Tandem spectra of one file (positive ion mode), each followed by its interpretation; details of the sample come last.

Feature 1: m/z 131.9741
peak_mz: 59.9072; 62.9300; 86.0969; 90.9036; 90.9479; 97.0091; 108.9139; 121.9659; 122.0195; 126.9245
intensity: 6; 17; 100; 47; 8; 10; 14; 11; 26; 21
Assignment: Likely inorganic or metal-containing ion. A better scan would help confirm this. Confidence 0.75. Eluted at 15.2 min.

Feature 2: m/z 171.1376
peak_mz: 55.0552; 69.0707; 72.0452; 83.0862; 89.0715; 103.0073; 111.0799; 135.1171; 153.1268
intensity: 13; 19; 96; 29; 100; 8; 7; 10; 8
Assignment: Ion formula C10H19O2+; adduct and structure open. Another ion of the same compound would help confirm this. Eluted at 15.3 min.

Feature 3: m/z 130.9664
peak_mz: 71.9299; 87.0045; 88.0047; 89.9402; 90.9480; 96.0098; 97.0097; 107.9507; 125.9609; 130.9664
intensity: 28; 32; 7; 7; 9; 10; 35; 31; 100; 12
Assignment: Likely inorganic or metal-containing ion. Confidence 0.80. Eluted at 15.3 min.

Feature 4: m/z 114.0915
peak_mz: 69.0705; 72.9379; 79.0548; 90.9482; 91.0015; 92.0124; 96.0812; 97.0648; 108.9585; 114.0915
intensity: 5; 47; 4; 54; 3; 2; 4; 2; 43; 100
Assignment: Ion formula probably C6H12NO+. Much of the strong signal is not assigned to this ion. Eluted at 15.3 min.

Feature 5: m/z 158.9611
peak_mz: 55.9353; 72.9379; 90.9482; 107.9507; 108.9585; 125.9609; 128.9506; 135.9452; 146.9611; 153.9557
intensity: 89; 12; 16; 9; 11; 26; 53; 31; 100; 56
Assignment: Likely inorganic or metal-containing ion. Confidence 0.80. Eluted at 15.4 min.

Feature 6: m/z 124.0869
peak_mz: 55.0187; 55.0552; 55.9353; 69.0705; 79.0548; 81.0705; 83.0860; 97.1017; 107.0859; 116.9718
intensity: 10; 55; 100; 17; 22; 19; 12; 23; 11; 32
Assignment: Ion formula probably C6H10N3+. A better scan would help confirm this. Much of the strong signal is not assigned to this ion. Eluted at 15.4 min.

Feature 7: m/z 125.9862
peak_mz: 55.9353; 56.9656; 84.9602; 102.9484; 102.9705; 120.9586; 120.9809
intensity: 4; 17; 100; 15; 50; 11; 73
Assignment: Likely inorganic or metal-containing ion. Confidence 0.80. Eluted at 15.4 min.

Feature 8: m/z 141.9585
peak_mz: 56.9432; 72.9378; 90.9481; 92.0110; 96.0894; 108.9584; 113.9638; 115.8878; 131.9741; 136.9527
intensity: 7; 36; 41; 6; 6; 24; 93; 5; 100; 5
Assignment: Likely inorganic or metal-containing ion. Confidence 0.80. Eluted at 15.5 min.

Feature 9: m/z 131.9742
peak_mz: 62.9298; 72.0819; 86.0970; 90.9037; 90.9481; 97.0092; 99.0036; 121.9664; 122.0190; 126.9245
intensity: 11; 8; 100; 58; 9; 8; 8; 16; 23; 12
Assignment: Likely inorganic or metal-containing ion. A better scan would help confirm this. Confidence 0.68. Eluted at 15.6 min.

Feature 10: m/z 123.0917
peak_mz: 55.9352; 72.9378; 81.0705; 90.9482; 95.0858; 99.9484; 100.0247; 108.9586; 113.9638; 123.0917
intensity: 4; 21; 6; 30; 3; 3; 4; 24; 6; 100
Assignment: Ion formula probably C7H11N2+. The call may need more than this one scan. Eluted at 15.6 min.

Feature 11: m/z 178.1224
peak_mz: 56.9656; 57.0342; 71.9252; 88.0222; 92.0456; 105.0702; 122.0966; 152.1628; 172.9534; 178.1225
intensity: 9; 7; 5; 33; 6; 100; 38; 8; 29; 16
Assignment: Tentatively N-Phenethylpropionamide, CCC(=O)NCCc1ccccc1 (C11H15NO, [M+H]+). A better scan would help confirm this. Confidence 0.52. Eluted at 15.7 min.
Peaks:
  178.1225: precursor
  122.0966: C8H12N+ (C3H4O lost)
  105.0702: C8H9+ (C3H7NO lost)
  57.0342: C3H5O+
Ranked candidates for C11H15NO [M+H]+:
  N-Phenethylpropionamide, CCC(=O)NCCc1ccccc1 (0.52)
  none of these (0.48)

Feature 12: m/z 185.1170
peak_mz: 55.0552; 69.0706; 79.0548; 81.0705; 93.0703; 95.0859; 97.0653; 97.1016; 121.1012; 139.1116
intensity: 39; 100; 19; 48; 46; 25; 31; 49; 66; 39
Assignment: Ion C10H17O3+, likely [M+H]+ of C10H16O3; structure open. Confidence 0.80. Eluted at 15.7 min.
Peaks:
  139.1116: C9H15O+ (CH2O2 lost)
  121.1012: C9H13+ (CH2O2 + H2O lost)
  97.1016: C7H13+ (C3H4O3 lost)
  97.0653: C6H9O+ (C4H8O2 lost)
  95.0859: C7H11+ (C3H6O3 lost)
  93.0703: C7H9+ (C3H8O3 lost)
  81.0705: C6H9+
  79.0548: C6H7+
  69.0706: C5H9+
  55.0552: C4H7+
Ranked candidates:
  Sebacic acid, O=C(O)CCCCCCCCC(=O)O as [M+H-H2O]+ (0.18)
  oxacycloundecane-2,11-dione, O=C1CCCCCCCCC(=O)O1 as [M+H]+ (0.03)
  none of these (0.79)

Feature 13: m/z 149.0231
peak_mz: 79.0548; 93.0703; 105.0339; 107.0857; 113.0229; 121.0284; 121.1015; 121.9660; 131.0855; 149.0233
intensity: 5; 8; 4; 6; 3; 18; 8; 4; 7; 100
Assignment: Ion formula C8H5O3+; adduct and structure open. Eluted at 15.8 min.

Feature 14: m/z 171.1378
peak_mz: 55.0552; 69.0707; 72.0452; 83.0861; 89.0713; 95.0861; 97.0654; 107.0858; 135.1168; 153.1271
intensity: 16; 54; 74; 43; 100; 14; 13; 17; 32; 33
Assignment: Ion C10H19O2+, likely [M+H]+ of C10H18O2; structure open. Confidence 0.98. Eluted at 15.8 min.
Peaks:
  153.1271: C10H17O+ (H2O lost)
  135.1168: C10H15+ (2 H2O lost)
  107.0858: C8H11+ (C2H8O2 lost)
  97.0654: C6H9O+ (C4H10O lost)
  95.0861: C7H11+ (C3H8O2 lost)
  83.0861: C6H11+ (C4H8O2 lost)
  69.0707: C5H9+
  55.0552: C4H7+
Ranked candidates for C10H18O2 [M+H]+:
  3-hexenyl butyrate, CCC=CCCOC(=O)CCC (0.24)
  delta-Decalactone, CCCCCC1CCCC(=O)O1 (0.10)
  Citronellic acid, CC(C)=CCCC(C)CC(=O)O (0.06)
  3Z-Hexenyl isobutyrate, CCC=CCCOC(=O)C(C)C (0.04)
  none of these (0.56)

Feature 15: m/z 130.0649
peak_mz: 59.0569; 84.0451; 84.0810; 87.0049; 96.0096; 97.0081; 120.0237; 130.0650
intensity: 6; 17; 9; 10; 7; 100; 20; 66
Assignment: Ion formula C9H8N+; adduct and structure open. A better scan would help confirm this. Much of the strong signal is not assigned to this ion. Eluted at 15.9 min.

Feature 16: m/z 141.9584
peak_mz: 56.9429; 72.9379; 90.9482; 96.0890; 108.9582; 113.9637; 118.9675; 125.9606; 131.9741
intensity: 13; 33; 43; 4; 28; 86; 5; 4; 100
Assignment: Likely inorganic or metal-containing ion. Confidence 0.80. Eluted at 15.9 min.

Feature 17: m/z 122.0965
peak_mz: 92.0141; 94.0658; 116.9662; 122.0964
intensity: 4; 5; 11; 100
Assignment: Likely inorganic or metal-containing ion. A better scan would help confirm this. Confidence 0.78. Eluted at 15.9 min.

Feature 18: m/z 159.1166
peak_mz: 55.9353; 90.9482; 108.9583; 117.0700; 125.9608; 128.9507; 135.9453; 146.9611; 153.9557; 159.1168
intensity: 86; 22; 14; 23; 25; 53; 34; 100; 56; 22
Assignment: Likely inorganic or metal-containing ion. Confidence 0.80. Eluted at 15.9 min.

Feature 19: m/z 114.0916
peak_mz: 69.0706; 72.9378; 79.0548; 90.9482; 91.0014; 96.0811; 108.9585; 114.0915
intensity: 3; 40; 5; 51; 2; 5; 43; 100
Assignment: Ion formula probably C6H12NO+. Much of the strong signal is not assigned to this ion. Eluted at 15.9 min.

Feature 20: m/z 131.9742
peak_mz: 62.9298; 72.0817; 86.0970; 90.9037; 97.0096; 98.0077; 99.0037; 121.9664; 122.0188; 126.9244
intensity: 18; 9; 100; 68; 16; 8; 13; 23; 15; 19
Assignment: Likely inorganic or metal-containing ion. A better scan would help confirm this. Confidence 0.76. Eluted at 15.9 min.

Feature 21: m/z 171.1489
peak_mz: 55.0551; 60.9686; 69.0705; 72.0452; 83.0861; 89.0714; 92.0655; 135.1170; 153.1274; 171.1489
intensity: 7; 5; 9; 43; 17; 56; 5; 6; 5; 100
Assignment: Ion C9H19N2O+, likely [M+H]+ of C9H18N2O; structure open. Confidence 0.88. Eluted at 16.0 min.
Peaks:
  171.1489: precursor
  89.0714: C3H9N2O+ (C6H10 lost)
  83.0861: C6H11+ (C3H8N2O lost)
  72.0452: C3H6NO+ (C6H13N lost)
  69.0705: C5H9+
  55.0551: C4H7+
Ranked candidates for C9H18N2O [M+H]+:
  3-Cyclohexyl-1,1-dimethylurea, CN(C)C(=O)NC1CCCCC1 (0.27)
  none of these (0.73)

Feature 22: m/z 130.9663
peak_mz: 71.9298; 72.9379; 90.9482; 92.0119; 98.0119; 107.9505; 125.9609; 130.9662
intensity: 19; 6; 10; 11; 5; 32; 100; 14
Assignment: Likely inorganic or metal-containing ion. Confidence 0.80. Eluted at 16.0 min.

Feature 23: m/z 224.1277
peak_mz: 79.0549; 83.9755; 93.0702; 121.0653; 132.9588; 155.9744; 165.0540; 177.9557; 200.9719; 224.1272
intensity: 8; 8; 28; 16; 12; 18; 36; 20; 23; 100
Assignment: Ion formula probably C12H18NO3+. Eluted at 16.0 min.

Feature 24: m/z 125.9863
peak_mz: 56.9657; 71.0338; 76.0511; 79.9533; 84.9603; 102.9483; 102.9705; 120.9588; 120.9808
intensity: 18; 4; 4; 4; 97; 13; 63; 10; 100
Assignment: Likely inorganic or metal-containing ion. Confidence 0.80. Eluted at 16.0 min.

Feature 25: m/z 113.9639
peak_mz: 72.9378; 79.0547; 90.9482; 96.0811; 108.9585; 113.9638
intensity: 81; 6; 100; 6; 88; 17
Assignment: Reads as iron adduct ion (FeC2H4NO+). Confidence 0.97. Eluted at 16.1 min.

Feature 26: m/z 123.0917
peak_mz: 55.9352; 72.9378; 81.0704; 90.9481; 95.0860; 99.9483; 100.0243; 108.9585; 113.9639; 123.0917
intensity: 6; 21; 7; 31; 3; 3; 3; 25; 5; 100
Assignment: Ion formula probably C7H11N2+. The call may need more than this one scan. Eluted at 16.2 min.

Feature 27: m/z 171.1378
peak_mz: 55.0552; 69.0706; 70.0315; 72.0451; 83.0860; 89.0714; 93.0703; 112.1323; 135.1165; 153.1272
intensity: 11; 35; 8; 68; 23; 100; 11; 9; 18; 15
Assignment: Ion C10H19O2+, likely [M+H]+ of C10H18O2; structure open. Eluted at 16.2 min.

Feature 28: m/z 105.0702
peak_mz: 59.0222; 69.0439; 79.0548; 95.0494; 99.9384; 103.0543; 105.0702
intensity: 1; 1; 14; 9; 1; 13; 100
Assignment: Fragments with one fitting formula: 103.0543 C8H7+, 79.0548 C6H7+. Eluted at 16.3 min.

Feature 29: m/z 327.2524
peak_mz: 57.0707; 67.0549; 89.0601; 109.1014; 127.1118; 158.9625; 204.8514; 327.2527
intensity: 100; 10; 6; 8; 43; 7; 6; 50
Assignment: Ion formula probably C19H35O4+. Eluted at 16.4 min.
Peaks:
  327.2527: precursor
  127.1118: C8H15O+
  109.1014: C8H13+
  67.0549: C5H7+
  57.0707: C4H9+

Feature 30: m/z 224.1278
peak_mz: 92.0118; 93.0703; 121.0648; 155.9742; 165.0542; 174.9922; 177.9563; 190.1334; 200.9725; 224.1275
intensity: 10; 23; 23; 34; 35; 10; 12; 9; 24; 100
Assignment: Ion formula probably C12H18NO3+. Eluted at 16.4 min.

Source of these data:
Mass spectrometer: Q Exactive
Material: sewage sludge
Method: iterative inclusion list acquisition
Project: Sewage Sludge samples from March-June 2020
